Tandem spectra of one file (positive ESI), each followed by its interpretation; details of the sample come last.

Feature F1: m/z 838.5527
'184.0734','999' C5H15NO4P+
'185.0778','71'
'655.4866','158' C41H68O4P+
'656.4899','64'
'657.5087','42'
'779.4817','222'
'780.4850','121' C42H71NO10P+ (loss of C4H10)
'781.4799','45'
'835.5951','32'
'838.5540','175'
Interpretation: A weak lead: PC 38:6;O2, C46H80NO10P, [M+H]+. A better scan would help confirm this. (p = 0.65). Retention time: 8.7 min.

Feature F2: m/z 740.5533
'146.9838','217' C4H4O4P+
'159.1391','42'
'164.0147','39'
'184.0750','999' C12H10NO+
'213.1100','41'
'393.1952','36'
'535.5035','60'
'603.5368','43' C39H71O4+
'681.4802','121'
'738.5320','38'
Interpretation: Probably PC O-34:4, C42H78NO7P, as [M+H]+. (p = 0.76). Retention time: 8.8 min.

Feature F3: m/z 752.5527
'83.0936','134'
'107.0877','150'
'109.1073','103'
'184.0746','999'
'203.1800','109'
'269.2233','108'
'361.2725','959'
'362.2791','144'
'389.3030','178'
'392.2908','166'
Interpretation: The ion is C43H79NO7P+. Retention time: 8.6 min.

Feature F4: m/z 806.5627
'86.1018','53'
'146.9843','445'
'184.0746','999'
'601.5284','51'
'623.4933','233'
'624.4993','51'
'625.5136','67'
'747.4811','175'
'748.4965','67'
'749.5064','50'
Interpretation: The ion is C46H81NO8P+. Retention time: 8.2 min.

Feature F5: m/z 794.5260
'86.1037','79'
'184.0740','999' C5H15NO4P+
'185.0774','52'
'373.2102','96'
'611.4619','113'
'612.4675','57'
'732.5048','35'
'735.4523','147'
'736.4579','70'
'794.5309','77' C44H77NO9P+ (precursor)
Interpretation: Ion formula probably C44H77NO9P+. (p = 0.59). Retention time: 8.2 min.

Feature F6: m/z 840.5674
'135.0025','83'
'184.0740','999' C5H15NO4P+
'186.0820','87'
'316.0233','72'
'655.4958','128' C41H67O6+
'657.5074','119'
'779.4932','113'
'781.4992','77' C43H74O10P+ (loss of C3H9N)
'782.5378','77'
'838.5481','91'
Interpretation: Ion formula probably C46H83NO10P+. (p = 0.76). Retention time: 7.7 min.

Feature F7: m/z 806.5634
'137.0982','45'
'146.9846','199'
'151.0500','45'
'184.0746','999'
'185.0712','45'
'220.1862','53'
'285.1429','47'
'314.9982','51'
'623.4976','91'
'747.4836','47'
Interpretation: The ion is C46H81NO8P+. Retention time: 7.8 min.

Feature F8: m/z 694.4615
'135.0038','95'
'181.0821','108'
'184.0453','62' C4H10NO7+
'184.0738','999' C5H15NO4P+
'185.0747','122'
'329.0366','75'
'337.1265','81' C10H26O10P+
'341.1512','88' C17H26O5P+
'377.2679','73' C23H37O4+
'552.4207','69'
Interpretation: Ion formula probably C35H69NO10P+. (p = 0.59). Retention time: 7.9 min.
Candidates for C35H69NO10P [M]+, with the chance of each: 15% CCCCCCCCCCCC(=O)OC1C(COP(=O)(O)OCC[N+](C)(C)C)OC(OC)C1OC(=O)CCCCCCCCCCC | 85% not listed

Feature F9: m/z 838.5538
'135.0050','63'
'181.0862','60' C10H13O3+
'184.0751','999' C12H10NO+
'185.0782','99'
'480.3820','50'
'656.4816','59' C40H67NO4P+
'657.5024','60' C41H70O4P+
'779.4685','102'
'780.4907','88'
'838.5570','159' C46H81NO10P+ (precursor)
Interpretation: Ion formula probably C46H81NO10P+. Likely class: Glycerophospholipids. (p = 0.80). Retention time: 7.8 min.

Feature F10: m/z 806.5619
'104.1126','155'
'146.9832','105'
'184.0750','999' C12H10NO+
'185.0737','87'
'186.0805','83'
'546.3511','447'
'547.3613','121'
'623.5082','91'
'747.4879','116'
'806.5613','269' C46H81NO8P+ (precursor)
Interpretation: The ion is C46H81NO8P+. Likely class: Glycerophospholipids. A better scan would help confirm this. (p = 0.96). Retention time: 7.2 min.

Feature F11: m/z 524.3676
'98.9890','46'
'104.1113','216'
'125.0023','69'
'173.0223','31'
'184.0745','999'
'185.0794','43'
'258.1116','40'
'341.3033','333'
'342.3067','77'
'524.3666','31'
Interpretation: The ion is C26H55NO7P+. A better scan would help confirm this. Retention time: 7.3 min.

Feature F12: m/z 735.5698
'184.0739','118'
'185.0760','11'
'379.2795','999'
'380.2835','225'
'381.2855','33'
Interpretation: Ion formula probably C42H80NaO8+. A better scan would help confirm this. Retention time: 8.4 min.

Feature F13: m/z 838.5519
'86.1000','70'
'184.0737','999' C5H15NO4P+
'185.0744','99'
'655.4904','223' C34H72O9P+
'656.4893','98'
'657.4951','70'
'779.4778','260'
'780.4832','127'
'781.4870','103' C42H72NO10P+•
'838.5500','255' C46H81NO10P+ (precursor)
Interpretation: Ion formula probably C46H81NO10P+. Likely class: Glycerophospholipids. A better scan would help confirm this. (p = 0.76). Retention time: 8.2 min.

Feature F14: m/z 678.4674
'84.0875','90'
'113.0659','57'
'161.0997','60'
'184.0740','999' C5H15NO4P+
'185.0765','93'
'321.0897','56' C16H18O5P+
'325.2047','125' C21H27NO2+•
'375.2195','108'
'477.2564','57'
'676.4756','74'
Interpretation: Probably PC 27:1;O, C35H68NO9P, as [M+H]+. This ion alone may not settle the call. (p = 0.71). Retention time: 8.4 min.

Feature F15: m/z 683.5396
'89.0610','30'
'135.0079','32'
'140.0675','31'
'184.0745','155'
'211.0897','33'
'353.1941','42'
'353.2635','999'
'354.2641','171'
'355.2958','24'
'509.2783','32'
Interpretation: Ion formula probably C38H76NaO8+. A better scan would help confirm this. Retention time: 8.1 min.

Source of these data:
Organism: Mus musculus
Instrument: maXis 4G
Extract: methanol-water (7:3)
Treatment: taurocholic acid gavage
Material: gallbladder
Data set: Bile acids gavage experiment
